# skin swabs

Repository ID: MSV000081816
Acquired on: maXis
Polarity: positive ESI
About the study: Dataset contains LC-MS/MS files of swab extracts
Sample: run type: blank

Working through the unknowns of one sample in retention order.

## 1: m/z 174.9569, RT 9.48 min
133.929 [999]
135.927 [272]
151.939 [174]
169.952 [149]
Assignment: Reads as inorganic or metal-containing ion.

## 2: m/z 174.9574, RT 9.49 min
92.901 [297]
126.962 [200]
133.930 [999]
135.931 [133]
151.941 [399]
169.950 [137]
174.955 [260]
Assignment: Reads as inorganic or metal-containing ion.

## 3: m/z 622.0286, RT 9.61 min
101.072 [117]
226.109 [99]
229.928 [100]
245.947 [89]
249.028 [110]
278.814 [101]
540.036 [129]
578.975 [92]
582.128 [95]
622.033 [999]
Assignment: Low-mass fragments fit 101.072 C4H9N2O+.

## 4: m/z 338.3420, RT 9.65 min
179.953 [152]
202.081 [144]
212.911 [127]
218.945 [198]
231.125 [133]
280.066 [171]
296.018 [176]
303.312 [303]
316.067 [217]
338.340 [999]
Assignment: Best ion formula, uncertain: C22H44NO+. A better scan would help confirm this. Much of the strong signal is not assigned to this ion.

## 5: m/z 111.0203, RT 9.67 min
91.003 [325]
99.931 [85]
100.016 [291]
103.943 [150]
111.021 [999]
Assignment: Best ion formula, uncertain: C2H8O3P+.

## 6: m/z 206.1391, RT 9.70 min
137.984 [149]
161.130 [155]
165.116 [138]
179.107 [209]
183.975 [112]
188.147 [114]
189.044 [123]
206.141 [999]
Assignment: Ion formula C9H20NO4+; adduct and structure open. A better scan would help confirm this.

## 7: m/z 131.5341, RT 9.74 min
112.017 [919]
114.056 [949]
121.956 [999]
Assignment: Reads as inorganic or metal-containing ion. A better scan would help confirm this.

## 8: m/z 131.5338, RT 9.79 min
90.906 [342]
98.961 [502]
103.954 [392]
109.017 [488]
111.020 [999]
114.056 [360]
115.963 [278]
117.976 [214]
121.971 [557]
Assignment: Reads as inorganic or metal-containing ion. A better scan would help confirm this.

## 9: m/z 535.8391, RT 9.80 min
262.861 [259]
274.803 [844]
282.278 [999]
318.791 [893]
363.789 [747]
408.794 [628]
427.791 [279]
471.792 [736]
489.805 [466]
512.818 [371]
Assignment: No annotation.

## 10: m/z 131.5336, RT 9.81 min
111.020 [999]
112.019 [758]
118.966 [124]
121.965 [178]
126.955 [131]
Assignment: Reads as inorganic or metal-containing ion. A better scan would help confirm this.

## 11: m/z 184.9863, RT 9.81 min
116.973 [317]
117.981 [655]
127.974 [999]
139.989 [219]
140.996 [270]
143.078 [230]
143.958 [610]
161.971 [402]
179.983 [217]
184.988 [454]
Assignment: Reads as inorganic or metal-containing ion.

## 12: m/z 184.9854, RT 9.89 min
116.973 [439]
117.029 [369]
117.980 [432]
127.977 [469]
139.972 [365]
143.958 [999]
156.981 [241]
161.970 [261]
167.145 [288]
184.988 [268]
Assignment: Reads as inorganic or metal-containing ion. A better scan would help confirm this.

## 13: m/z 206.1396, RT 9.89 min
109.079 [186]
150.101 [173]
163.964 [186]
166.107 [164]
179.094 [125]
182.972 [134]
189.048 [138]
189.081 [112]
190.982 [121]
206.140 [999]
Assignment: Best ion formula, uncertain: C9H20NO4+. A better scan would help confirm this.

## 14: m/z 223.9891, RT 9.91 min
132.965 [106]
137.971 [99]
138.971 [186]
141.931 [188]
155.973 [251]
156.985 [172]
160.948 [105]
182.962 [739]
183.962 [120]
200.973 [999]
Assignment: Reads as inorganic or metal-containing ion. A better scan would help confirm this.

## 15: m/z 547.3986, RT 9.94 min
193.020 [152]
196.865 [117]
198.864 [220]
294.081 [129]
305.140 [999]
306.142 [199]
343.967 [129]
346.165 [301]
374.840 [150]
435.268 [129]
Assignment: Best ion formula, uncertain: C33H55O6+. Much of the strong signal is not assigned to this ion.

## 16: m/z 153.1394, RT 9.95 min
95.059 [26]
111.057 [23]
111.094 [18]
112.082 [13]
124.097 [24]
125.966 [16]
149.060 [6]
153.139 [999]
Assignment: Best ion formula, uncertain: C9H17N2+.

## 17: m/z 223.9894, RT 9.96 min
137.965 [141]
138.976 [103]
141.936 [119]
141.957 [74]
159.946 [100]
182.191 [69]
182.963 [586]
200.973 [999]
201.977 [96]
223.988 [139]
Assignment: Reads as inorganic or metal-containing ion. A better scan would help confirm this.

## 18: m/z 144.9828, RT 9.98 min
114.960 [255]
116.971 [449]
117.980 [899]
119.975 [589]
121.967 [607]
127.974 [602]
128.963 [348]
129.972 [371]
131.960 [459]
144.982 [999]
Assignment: Best ion formula, uncertain: C5H2N2NaS+. Much of the strong signal is not assigned to this ion.

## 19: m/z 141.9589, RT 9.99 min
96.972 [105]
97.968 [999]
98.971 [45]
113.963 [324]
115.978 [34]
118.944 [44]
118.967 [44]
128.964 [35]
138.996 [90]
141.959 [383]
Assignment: Reads as inorganic or metal-containing ion.

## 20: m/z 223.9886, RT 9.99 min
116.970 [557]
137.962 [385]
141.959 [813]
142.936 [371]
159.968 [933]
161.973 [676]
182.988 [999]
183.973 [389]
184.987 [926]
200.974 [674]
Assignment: Reads as inorganic or metal-containing ion.
